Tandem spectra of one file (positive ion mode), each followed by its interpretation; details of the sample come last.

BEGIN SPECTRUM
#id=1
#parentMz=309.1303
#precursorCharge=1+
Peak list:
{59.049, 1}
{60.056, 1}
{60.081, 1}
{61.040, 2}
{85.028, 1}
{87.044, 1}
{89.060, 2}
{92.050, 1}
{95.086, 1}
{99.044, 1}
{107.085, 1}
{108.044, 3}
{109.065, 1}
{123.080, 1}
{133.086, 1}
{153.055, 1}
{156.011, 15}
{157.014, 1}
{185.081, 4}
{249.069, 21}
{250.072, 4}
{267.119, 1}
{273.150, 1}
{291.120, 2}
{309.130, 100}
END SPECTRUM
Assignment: Ion formula probably C14H22NaO6+. A better scan would help confirm this. Eluted at 145 s.

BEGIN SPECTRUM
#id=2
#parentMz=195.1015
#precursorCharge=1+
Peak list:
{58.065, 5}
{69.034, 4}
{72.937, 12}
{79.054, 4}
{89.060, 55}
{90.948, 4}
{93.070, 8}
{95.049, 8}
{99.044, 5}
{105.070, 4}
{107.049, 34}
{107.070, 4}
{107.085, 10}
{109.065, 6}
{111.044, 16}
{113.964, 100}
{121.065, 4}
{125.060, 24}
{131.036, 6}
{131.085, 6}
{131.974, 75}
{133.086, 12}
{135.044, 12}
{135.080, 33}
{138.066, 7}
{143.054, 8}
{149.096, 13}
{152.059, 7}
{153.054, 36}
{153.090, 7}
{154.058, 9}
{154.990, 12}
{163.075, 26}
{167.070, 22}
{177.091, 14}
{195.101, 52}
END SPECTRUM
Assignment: C11H15O3+; most likely C11H14O3 as [M+H]+. No structure assigned. Estimated probability 0.86. Eluted at 146 s.
Peak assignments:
  195.101 precursor
  177.091 C11H13O2+ (loss of H2O)
  167.070 C9H11O3+ (loss of C2H4)
  163.075 C10H11O2+ (loss of CH4O)
  153.090 C9H13O2+ (loss of C2H2O)
  153.054 C8H9O3+ (loss of C3H6)
  149.096 C10H13O+ (loss of CH2O2)
  135.080 C9H11O+ (loss of C2H4O2)
  135.044 C8H7O2+ (loss of C3H8O)
  131.085 C10H11+ (loss of CH2O2 + H2O)
  125.060 C7H9O2+ (loss of C4H6O)
  121.065 C8H9O+ (loss of C3H6O2)
  111.044 C6H7O2+ (loss of C5H8O)
  109.065 C7H9O+ (loss of C4H6O2)
  107.085 C8H11+ (loss of C3H4O3)
  107.070 C4H11O3+ (loss of C7H4)
  107.049 C7H7O+ (loss of C4H8O2)
  105.070 C8H9+ (loss of C3H6O3)
  99.044 C5H7O2+ (loss of C6H8O)
  95.049 C6H7O+ (loss of C5H8O2)
  93.070 C7H9+ (loss of C4H6O3)
  79.054 C6H7+ (loss of C5H8O3)
  69.034 C4H5O+ (loss of C7H10O2)

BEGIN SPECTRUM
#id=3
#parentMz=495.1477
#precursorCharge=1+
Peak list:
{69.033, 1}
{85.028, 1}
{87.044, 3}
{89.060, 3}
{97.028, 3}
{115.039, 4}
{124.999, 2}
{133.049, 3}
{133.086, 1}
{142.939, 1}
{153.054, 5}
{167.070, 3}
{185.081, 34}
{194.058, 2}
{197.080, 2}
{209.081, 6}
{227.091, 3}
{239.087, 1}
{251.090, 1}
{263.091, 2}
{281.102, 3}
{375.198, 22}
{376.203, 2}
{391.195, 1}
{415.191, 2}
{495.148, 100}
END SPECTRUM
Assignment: By mass alone: 133.049 C5H9O4+, 115.039 C5H7O3+, 97.028 C5H5O2+, 89.060 C4H9O2+, 87.044 C4H7O2+. No confident formula. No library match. Eluted at 147 s.

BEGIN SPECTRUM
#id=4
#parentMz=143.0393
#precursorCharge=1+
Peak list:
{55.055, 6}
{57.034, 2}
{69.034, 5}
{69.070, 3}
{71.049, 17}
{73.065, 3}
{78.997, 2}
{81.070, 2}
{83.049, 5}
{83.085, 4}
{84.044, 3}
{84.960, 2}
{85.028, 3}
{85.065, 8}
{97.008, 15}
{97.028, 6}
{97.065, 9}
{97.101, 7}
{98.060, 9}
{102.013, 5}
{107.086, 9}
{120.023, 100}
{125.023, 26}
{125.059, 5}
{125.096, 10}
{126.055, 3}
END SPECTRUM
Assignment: By mass alone: 98.060 C5H8NO+, 97.065 C6H9O+, 83.049 C5H7O+, 71.049 C4H7O+, 69.034 C4H5O+, 55.055 C4H7+. No confident formula. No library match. Eluted at 147 s.

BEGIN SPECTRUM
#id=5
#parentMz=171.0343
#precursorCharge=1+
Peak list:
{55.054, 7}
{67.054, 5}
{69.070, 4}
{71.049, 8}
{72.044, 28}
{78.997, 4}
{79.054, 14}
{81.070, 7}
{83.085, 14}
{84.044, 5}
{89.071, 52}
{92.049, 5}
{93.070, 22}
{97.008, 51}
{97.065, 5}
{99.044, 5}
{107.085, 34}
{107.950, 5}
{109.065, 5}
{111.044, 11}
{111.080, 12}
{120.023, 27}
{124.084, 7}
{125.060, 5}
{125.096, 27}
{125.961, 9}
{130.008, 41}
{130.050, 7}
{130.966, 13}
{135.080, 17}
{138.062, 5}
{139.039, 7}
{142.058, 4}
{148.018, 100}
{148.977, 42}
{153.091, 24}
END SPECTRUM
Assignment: By mass alone: 125.060 C7H9O2+, 111.044 C6H7O2+, 93.070 C7H9+. No confident formula. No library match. Eluted at 147 s.

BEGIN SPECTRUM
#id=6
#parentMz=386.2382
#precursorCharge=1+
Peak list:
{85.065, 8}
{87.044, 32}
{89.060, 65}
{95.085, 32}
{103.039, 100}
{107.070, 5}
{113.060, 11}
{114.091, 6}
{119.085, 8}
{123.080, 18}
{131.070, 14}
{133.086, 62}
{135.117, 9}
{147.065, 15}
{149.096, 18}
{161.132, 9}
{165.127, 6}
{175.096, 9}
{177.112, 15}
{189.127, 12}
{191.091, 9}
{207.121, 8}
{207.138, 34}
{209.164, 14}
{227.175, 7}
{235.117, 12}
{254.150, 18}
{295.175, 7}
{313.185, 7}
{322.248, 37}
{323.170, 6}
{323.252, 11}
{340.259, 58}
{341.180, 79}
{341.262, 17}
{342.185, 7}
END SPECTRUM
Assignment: Ion formula probably C16H36NO9+. Estimated probability 0.59. Eluted at 148 s.
Peak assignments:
  341.180 C14H29O9+ (loss of C2H7N)
  323.170 C14H27O8+ (loss of C2H9NO)
  313.185 C13H29O8+ (loss of C3H7NO)
  295.175 C13H27O7+ (loss of C3H9NO2)
  207.138 C13H19O2+ (loss of C3H17NO7)
  191.091 C8H15O5+ (loss of C8H21NO4)
  189.127 C13H17O+ (loss of C3H19NO8)
  177.112 C8H17O4+
  175.096 C8H15O4+
  165.127 C11H17O+
  161.132 C12H17+
  149.096 C10H13O+
  147.065 C6H11O4+
  135.117 C10H15+
  133.086 C6H13O3+
  131.070 C6H11O3+
  123.080 C8H11O+
  119.085 C9H11+
  113.060 C6H9O2+
  107.070 C4H11O3+
  103.039 C4H7O3+
  95.085 C7H11+
  89.060 C4H9O2+
  87.044 C4H7O2+
  85.065 C5H9O+

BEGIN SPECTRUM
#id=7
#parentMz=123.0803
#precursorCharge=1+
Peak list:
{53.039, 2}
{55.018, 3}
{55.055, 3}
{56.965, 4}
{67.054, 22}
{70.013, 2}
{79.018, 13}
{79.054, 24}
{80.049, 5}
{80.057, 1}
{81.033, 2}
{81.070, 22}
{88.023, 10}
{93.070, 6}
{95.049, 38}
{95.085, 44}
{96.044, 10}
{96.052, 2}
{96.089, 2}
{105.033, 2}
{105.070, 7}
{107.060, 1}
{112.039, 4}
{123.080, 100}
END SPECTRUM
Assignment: C8H11O+; most likely C8H10O as [M+H]+. No structure assigned. Estimated probability 0.85. Eluted at 150 s.
Peak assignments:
  123.080 precursor
  105.070 C8H9+ (loss of H2O)
  95.085 C7H11+ (loss of CO)
  95.049 C6H7O+ (loss of C2H4)
  93.070 C7H9+ (loss of CH2O)
  81.070 C6H9+ (loss of C2H2O)
  81.033 C5H5O+ (loss of C3H6)
  79.054 C6H7+ (loss of C2H4O)
  79.018 C5H3O+ (loss of C3H8)
  67.054 C5H7+ (loss of C3H4O)
  55.055 C4H7+ (loss of C4H4O)
  55.018 C3H3O+ (loss of C5H8)
  53.039 C4H5+ (loss of C4H6O)

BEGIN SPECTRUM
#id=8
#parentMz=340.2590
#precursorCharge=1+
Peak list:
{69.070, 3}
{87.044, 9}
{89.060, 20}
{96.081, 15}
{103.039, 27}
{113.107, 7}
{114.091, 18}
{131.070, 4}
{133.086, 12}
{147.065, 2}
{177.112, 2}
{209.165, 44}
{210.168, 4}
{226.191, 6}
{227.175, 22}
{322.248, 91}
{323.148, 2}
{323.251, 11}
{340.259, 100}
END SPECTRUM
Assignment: C18H34N3O3+; most likely C18H33N3O3 as [M+H]+. No structure assigned. Estimated probability 0.90. Eluted at 150 s.
Possible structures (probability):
  0.47 O=C1CCCCCNC(=O)CCCCCNC(=O)CCCCCN1 as [M+H]+
  0.09 6-[6-(6-aminohexanoylamino)hexanoylamino]hexanoic acid, NCCCCCC(=O)NCCCCCC(=O)NCCCCCC(=O)O as [M+H-H2O]+
  0.44 none of these
Peak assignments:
  340.259 precursor
  322.248 C18H32N3O2+ (loss of H2O)
  227.175 C12H23N2O2+ (loss of C6H11NO)
  226.191 C12H24N3O+ (loss of C6H10O2)
  209.165 C12H21N2O+ (loss of C6H13NO2)
  114.091 C6H12NO+
  113.107 C6H13N2+
  103.039 C4H7O3+
  96.081 C6H10N+
  87.044 C4H7O2+

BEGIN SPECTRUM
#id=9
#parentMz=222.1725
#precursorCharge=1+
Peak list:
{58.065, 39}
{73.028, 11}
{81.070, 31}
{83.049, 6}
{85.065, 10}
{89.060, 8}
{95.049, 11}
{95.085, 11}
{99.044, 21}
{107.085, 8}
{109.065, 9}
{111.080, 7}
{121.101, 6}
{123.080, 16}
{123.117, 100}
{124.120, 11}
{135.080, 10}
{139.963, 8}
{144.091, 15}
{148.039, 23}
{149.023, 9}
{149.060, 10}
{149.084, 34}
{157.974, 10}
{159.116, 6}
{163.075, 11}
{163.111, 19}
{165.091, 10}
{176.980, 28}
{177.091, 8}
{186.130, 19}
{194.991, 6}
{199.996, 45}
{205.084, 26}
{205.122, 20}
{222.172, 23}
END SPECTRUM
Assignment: By mass alone: 163.111 C11H15O+, 58.065 C3H8N+. No confident formula. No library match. Eluted at 150 s.

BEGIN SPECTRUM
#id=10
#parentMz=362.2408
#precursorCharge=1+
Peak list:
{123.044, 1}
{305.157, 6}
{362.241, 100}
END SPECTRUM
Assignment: Ion formula probably C18H33N3NaO3+. Another ion of the same compound would help confirm this. Eluted at 151 s.

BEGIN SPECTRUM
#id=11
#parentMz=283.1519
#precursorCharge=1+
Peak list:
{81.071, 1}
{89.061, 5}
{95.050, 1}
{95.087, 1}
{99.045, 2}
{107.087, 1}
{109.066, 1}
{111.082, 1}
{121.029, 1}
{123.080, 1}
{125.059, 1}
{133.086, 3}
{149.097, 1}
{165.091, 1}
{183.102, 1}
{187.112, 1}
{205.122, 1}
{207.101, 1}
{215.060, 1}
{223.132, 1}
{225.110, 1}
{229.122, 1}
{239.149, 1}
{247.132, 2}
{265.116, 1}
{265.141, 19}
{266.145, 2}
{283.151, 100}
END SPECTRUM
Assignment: C13H24NaO5+; most likely C13H24O5 as [M+Na]+. No structure assigned. Estimated probability 0.77. Eluted at 153 s.
Peak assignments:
  283.151 precursor
  265.141 C13H22NaO4+ (loss of H2O)
  225.110 C10H18NaO4+ (loss of C3H6O)
  223.132 C13H19O3+ (loss of H5NaO2)
  205.122 C13H17O2+ (loss of H7NaO3)
  133.086 C6H13O3+ (loss of C7H11NaO2)
  125.059 C7H9O2+ (loss of C6H15NaO3)

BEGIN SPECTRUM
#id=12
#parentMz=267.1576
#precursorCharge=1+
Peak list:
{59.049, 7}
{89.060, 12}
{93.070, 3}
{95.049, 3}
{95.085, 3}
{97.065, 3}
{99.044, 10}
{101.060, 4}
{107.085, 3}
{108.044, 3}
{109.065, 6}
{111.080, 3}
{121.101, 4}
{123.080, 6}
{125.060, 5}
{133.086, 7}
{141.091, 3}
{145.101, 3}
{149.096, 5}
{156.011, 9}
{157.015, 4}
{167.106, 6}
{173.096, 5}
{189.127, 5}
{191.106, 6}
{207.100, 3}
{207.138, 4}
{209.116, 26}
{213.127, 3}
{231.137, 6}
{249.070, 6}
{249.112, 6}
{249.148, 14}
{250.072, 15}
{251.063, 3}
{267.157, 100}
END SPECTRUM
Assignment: Neutral losses: 2 H2O to 231.137, 3 H2O to 213.127, C6H10O4 to 121.101. By mass alone: 149.096 C10H13O+, 145.101 C11H13+, 141.091 C8H13O2+, 133.086 C6H13O3+, 125.060 C7H9O2+, 123.080 C8H11O+, 121.101 C9H13+, 111.080 C7H11O+, 109.065 C7H9O+, 107.085 C8H11+, 101.060 C5H9O2+, 99.044 C5H7O2+, 97.065 C6H9O+, 95.085 C7H11+, 95.049 C6H7O+, 93.070 C7H9+, 89.060 C4H9O2+, 59.049 C3H7O+. No confident formula. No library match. Eluted at 155 s.

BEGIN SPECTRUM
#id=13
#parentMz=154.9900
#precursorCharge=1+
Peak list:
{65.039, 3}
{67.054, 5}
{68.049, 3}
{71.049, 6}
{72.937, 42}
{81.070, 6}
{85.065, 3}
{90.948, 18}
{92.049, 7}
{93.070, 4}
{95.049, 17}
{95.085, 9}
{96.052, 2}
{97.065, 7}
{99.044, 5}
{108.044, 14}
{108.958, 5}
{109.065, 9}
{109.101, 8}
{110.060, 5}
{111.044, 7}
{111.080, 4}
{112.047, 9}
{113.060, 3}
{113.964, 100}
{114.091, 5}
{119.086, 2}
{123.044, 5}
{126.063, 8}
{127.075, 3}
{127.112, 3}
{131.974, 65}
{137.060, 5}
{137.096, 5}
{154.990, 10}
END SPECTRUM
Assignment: Reads as iron adduct ion (FeC4H7N2O+). Estimated probability 0.96. Eluted at 155 s.

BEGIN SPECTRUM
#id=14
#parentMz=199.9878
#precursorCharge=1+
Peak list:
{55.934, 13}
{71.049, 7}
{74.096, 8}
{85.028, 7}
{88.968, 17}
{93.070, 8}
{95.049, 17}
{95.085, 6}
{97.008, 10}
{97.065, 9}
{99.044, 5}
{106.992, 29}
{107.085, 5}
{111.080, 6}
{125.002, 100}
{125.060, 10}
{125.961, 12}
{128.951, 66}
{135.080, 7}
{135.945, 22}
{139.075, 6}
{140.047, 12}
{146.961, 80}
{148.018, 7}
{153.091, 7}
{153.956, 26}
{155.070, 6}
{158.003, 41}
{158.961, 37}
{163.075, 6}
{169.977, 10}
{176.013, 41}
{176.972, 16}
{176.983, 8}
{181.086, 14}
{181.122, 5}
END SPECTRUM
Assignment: Reads as iron adduct ion (FeC5H8N2O3+). Estimated probability 0.95. Eluted at 157 s.

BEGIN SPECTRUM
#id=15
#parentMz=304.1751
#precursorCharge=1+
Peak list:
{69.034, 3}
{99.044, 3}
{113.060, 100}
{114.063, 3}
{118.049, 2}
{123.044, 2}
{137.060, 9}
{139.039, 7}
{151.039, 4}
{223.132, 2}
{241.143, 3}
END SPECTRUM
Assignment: [M+NH4]+ of C14H22O6; best candidate, uncertain: C=C(C)C(=O)OCCOCCOCCOC(=O)C(=C)C. Estimated probability 0.66. Eluted at 157 s.
Possible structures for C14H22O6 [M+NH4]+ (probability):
  0.66 C=C(C)C(=O)OCCOCCOCCOC(=O)C(=C)C
  0.03 9,10-dihydro-(6R,11R,12R,14R)-colletodiol, CC1CC(O)C(O)CCC(=O)OC(C)CC=CC(=O)O1
  0.03 8-[2-(2-methylprop-2-enoyloxy)ethoxy]-8-oxooctanoic acid, C=C(C)C(=O)OCCOC(=O)CCCCCCC(=O)O
  0.28 none of these
Peak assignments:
  151.039 C8H7O3+ (loss of C6H19NO3)
  139.039 C7H7O3+ (loss of C7H19NO3)
  137.060 C8H9O2+ (loss of C6H17NO4)
  113.060 C6H9O2+ (loss of C8H17NO4)

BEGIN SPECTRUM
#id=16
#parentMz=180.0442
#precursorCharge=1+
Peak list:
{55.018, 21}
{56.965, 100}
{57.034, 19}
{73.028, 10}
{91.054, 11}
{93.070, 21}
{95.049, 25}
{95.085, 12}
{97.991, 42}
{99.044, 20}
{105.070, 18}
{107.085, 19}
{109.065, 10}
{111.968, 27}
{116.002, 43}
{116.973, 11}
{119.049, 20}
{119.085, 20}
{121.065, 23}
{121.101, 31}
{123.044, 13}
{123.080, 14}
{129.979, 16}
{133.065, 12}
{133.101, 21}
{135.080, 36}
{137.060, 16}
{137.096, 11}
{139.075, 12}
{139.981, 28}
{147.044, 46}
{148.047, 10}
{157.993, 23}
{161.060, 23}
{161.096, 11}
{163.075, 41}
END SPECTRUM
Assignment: By mass alone: 105.070 C8H9+, 73.028 C3H5O2+, 57.034 C3H5O+, 55.018 C3H3O+. No confident formula. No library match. Eluted at 158 s.

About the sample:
Source given for the study: built environment
Instrument: Q Exactive
Setting: teaching building
Surface location: floor_addIfOfficeOrLab
Extract: 50% ethanol
Method: C18 positive ESI Q Exactive Plus
Material: metal surface swab
Project: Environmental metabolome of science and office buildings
